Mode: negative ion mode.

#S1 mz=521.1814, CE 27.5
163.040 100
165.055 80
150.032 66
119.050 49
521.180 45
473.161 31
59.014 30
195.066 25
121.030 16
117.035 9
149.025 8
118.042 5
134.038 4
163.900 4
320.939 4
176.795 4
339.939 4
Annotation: Candidate ion formulas, none certain: C29H29O9- (85% of fragment height). The first would be C29H30O9 as [M-H]-. Under C29H29O9-: peaks explained: 473.161 C28H25O7-, 195.066 C10H11O4-, 165.055 C9H9O3-, 163.040 C9H7O3-, 149.025 C8H5O3-, 121.030 C7H5O2-, 119.050 C8H7O-, 117.035 C8H5O-, 59.014 C2H3O2-. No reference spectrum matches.

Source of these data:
Organism listed for the study: Oryza sativa
Acquired on: Q Exactive
Title: Reference metabolome of Oryza sativa, several tissues, redundant spectra removed
